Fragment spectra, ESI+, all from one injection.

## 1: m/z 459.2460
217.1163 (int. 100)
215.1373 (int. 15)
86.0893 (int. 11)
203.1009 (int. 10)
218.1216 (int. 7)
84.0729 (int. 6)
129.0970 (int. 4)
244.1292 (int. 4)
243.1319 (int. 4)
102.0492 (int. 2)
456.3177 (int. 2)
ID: Tentative composition C20H35N4O8+. A better scan would help confirm this. (p = 0.86). It comes off at 1.4 min.

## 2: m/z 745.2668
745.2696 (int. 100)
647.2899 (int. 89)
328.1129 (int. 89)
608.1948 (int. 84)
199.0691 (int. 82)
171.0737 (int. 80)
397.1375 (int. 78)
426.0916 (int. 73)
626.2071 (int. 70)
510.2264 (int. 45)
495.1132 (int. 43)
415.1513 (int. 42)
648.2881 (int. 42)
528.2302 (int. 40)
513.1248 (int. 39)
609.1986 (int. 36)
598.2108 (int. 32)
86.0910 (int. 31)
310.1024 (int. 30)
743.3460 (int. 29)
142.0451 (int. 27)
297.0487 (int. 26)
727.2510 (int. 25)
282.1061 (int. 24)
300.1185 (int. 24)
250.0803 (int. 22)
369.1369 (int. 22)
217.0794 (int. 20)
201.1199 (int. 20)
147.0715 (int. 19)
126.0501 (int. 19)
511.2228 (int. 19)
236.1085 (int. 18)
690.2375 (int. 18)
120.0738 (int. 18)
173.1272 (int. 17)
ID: Neutral losses: H2O to 727.2510, H3PO4 to 647.2899. Formula: undetermined. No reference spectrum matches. It comes off at 1.2 min.

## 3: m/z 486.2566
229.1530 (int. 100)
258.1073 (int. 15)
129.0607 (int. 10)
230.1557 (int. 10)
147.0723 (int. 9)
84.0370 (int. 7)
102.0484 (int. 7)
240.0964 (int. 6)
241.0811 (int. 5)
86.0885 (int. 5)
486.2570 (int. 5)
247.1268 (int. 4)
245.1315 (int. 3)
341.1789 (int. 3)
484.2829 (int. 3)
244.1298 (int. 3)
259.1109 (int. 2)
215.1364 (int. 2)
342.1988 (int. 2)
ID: Fragment formulas: 258.1073 C10H16N3O5+, 229.1530 C11H21N2O3+. C21H36N5O8+; most likely C21H35N5O8 as [M+H]+. No structure assigned. (p = 0.78). It comes off at 1.3 min.
Ranked candidates for C21H35N5O8 [M+H]+: CCC(C)C(NC(=O)C1CCCN1C(=O)C(CCC(N)=O)NC(=O)C(N)CCC(=O)O)C(=O)O (in silico) (6%) | CC(C)CC(NC(=O)C1CCCN1C(=O)C(CCC(N)=O)NC(=O)C(N)CCC(=O)O)C(=O)O (in silico) (5%) | none of these (89%)

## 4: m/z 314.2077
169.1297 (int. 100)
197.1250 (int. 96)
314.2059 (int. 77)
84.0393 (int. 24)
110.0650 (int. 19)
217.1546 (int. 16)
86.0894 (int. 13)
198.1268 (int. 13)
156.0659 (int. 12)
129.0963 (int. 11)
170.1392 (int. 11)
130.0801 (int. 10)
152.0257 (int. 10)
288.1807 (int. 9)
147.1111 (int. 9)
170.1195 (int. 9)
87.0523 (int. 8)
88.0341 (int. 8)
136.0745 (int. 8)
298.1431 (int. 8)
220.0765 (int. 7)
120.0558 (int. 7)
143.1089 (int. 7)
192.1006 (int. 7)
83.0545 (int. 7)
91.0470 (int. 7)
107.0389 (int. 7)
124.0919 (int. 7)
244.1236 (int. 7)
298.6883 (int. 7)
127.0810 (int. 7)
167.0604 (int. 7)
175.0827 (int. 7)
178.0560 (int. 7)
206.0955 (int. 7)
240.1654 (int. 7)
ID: The ion is C15H28N3O4+. A better scan would help confirm this. Some main peaks are unassigned, so the spectrum may be mixed. It comes off at 1.2 min.

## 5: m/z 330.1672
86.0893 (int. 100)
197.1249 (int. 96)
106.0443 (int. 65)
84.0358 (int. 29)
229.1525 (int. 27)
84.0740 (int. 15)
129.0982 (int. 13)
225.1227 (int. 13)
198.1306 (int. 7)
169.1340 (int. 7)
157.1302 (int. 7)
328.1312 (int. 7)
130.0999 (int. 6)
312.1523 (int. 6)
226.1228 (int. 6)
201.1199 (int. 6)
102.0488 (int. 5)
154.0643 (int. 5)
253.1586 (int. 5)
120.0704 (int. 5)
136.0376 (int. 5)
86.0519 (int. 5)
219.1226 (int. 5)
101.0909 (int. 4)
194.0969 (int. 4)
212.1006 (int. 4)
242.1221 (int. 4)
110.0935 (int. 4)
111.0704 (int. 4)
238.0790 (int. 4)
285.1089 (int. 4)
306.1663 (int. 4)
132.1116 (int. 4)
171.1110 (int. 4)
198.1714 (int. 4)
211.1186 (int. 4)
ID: Tentative composition C14H24N3O6+. A better scan would help confirm this. Some main peaks are unassigned, so the spectrum may be mixed. It comes off at 1.3 min.

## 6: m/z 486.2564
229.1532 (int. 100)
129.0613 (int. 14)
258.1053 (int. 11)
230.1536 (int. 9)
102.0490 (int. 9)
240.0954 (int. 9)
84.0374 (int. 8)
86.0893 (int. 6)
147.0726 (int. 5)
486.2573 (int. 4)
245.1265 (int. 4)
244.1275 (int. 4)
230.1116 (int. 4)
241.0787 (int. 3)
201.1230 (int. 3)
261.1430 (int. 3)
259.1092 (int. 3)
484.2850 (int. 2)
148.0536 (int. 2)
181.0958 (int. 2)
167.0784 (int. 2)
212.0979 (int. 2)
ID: Tentative composition C21H36N5O8+. (p = 0.78). It comes off at 1.3 min.

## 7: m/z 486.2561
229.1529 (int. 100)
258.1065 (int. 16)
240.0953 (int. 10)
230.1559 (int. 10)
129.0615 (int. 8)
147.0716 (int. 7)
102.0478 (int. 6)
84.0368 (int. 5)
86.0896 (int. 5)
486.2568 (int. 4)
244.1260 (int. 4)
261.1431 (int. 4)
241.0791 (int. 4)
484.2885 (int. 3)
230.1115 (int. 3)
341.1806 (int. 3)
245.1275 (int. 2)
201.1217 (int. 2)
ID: C21H36N5O8+; most likely C21H35N5O8 as [M+H]+. No structure assigned. (p = 0.78). It comes off at 1.3 min.
Ranked candidates for C21H35N5O8 [M+H]+: CCC(C)C(NC(=O)C1CCCN1C(=O)C(CCC(N)=O)NC(=O)C(N)CCC(=O)O)C(=O)O (in silico) (6%) | CC(C)CC(NC(=O)C1CCCN1C(=O)C(CCC(N)=O)NC(=O)C(N)CCC(=O)O)C(=O)O (in silico) (5%) | none of these (89%)

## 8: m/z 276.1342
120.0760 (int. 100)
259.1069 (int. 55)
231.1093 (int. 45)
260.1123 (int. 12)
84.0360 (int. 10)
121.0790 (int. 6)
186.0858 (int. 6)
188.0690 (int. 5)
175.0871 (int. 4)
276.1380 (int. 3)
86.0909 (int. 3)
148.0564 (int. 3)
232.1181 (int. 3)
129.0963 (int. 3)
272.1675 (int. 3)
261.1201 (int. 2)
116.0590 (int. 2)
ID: Neutral losses: NH3 to 259.1069. Main product ions: 259.1069 C14H15N2O3+, 188.0690 C11H10NO2+, 186.0858 C7H12N3O3+, 120.0760 C3H10N3O2+. Tentative composition C14H18N3O3+. (p = 0.54). It comes off at 1.2 min.
Ranked candidates for C14H17N3O3 [M+H]+: Cyclo(S-Phe-S-Gln), NC(=O)CCC1NC(=O)C(Cc2ccccc2)NC1=O (45%) | none of these (55%)

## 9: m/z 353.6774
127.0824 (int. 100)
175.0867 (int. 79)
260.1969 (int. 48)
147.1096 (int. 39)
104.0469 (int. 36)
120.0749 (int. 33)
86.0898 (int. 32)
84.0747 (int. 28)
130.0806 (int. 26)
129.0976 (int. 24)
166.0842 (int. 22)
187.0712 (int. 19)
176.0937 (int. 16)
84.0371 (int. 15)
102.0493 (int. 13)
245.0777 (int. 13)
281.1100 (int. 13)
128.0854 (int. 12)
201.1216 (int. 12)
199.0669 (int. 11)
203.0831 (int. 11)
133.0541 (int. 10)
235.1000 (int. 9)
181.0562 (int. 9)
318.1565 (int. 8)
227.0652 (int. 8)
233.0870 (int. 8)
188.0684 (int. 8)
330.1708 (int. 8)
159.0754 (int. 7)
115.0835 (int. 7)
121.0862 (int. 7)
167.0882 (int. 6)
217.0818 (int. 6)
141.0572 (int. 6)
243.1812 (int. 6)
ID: Small ions: 121.0862 C5H13O3+. Formula: undetermined. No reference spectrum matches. It comes off at 1.2 min.

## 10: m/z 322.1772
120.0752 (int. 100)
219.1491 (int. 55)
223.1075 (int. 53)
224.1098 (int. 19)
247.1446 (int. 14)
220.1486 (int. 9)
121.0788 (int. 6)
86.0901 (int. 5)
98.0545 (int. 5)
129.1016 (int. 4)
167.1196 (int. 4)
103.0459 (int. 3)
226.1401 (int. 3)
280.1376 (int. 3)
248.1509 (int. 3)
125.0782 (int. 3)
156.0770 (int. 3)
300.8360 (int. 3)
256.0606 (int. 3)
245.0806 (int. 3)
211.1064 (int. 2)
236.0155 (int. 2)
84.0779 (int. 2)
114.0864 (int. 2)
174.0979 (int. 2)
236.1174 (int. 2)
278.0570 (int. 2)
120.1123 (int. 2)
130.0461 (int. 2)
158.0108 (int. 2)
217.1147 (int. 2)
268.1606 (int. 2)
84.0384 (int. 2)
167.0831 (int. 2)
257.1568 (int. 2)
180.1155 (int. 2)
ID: Neutral losses: C2H5NO2 to 247.1446. C16H24N3O4+; most likely C16H23N3O4 as [M+H]+. No structure assigned. A better scan would help confirm this. (p = 0.77). It comes off at 1.2 min.
Ranked candidates for C16H23N3O4 [M+H]+: Val-Phe-Gly, CC(C)C(N)C(=O)NC(Cc1ccccc1)C(=O)NCC(=O)O (27%) | Phe-Val-Gly, CC(C)C(NC(=O)C(N)Cc1ccccc1)C(=O)NCC(=O)O (5%) | none of these (68%)

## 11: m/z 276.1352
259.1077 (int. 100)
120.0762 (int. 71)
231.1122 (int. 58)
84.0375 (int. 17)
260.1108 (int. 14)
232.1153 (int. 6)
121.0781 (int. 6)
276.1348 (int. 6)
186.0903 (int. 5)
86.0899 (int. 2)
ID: Neutral losses: NH3 to 259.1077, CH3NO to 231.1122. Fragments: 259.1077 C14H15N2O3+, 120.0762 C3H10N3O2+. Tentative composition C14H18N3O3+. (p = 0.54). It comes off at 1.2 min.
Ranked candidates for C14H17N3O3 [M+H]+: Cyclo(S-Phe-S-Gln), NC(=O)CCC1NC(=O)C(Cc2ccccc2)NC1=O (45%) | none of these (55%)

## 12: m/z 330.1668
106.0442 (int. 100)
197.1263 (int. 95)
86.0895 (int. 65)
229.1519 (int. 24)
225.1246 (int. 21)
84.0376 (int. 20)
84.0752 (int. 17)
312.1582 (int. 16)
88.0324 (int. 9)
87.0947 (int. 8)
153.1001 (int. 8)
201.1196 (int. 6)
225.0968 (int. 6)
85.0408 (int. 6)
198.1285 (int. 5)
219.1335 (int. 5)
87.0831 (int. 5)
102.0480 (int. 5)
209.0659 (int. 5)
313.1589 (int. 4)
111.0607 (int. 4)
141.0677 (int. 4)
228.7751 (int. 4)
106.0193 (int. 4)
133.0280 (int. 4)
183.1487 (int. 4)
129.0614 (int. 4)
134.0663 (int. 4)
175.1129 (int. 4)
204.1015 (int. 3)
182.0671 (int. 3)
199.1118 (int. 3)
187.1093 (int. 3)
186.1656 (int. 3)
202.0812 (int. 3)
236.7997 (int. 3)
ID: Tentative composition C14H24N3O6+. A better scan would help confirm this. Some main peaks are unassigned, so the spectrum may be mixed. It comes off at 1.3 min.

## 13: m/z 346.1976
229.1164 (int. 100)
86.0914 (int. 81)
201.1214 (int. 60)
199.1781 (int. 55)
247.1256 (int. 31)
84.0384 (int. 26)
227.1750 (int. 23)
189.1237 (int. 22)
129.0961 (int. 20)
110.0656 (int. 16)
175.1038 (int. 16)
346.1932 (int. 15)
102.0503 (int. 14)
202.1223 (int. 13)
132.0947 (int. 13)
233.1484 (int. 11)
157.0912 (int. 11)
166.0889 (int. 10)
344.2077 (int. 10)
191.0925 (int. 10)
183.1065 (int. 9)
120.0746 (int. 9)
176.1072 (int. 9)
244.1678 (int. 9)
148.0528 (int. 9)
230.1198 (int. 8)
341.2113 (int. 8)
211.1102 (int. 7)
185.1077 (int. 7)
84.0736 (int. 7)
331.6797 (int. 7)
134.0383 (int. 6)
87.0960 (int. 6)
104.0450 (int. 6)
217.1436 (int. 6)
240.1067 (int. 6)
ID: Main product ions: 233.1484 C10H21N2O4+, 229.1164 C10H17N2O4+, 227.1750 C12H23N2O2+, 201.1214 C9H17N2O3+, 189.1237 C8H17N2O3+, 176.1072 C11H14NO+. C15H28N3O6+; most likely C15H27N3O6 as [M+H]+. No structure assigned. It comes off at 1.2 min.

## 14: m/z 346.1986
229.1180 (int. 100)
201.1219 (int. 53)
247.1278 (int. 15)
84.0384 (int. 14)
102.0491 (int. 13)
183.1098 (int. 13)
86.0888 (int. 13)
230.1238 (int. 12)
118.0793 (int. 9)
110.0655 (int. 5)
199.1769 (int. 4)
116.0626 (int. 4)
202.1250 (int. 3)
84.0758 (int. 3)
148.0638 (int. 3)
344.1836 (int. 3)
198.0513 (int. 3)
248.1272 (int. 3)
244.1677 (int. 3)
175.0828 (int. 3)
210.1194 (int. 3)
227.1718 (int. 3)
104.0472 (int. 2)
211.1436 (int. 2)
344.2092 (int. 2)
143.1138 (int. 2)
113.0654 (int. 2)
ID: Main product ions: 247.1278 C10H19N2O5+, 229.1180 C10H17N2O4+, 201.1219 C9H17N2O3+. C15H28N3O6+; most likely C15H27N3O6 as [M+H]+. No structure assigned. (p = 0.89). It comes off at 1.2 min.
Ranked candidates for C15H27N3O6 [M+H]+: Val-Glu-Val, CC(C)C(N)C(=O)NC(CCC(=O)O)C(=O)NC(C(=O)O)C(C)C (8%) | Glu-Val-Val, CC(C)C(NC(=O)C(NC(=O)C(N)CCC(=O)O)C(C)C)C(=O)O (3%) | none of these (89%)

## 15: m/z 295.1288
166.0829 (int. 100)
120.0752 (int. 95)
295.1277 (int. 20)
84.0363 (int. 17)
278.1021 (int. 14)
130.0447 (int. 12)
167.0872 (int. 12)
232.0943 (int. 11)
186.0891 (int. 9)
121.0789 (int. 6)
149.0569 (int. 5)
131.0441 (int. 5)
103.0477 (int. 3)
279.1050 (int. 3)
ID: Neutral losses: NH3 to 278.1021. Assigned ions: 278.1021 C14H16NO5+, 232.0943 C13H14NO3+, 131.0441 C4H7N2O3+. C14H19N2O5+; most likely C14H18N2O5 as [M+H]+. No structure assigned. It comes off at 1.3 min.

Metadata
Study organism: Homo sapiens
Mass spectrometer: maXis
Method: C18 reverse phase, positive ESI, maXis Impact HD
Extract: SPE, 100% methanol elution
Medium: tryptic soy broth
Setting: aerobic
Material: culture supernatant
Strain: Staphylococcus epidermidis NIHLM008
Title: HMP cultures full set
MassIVE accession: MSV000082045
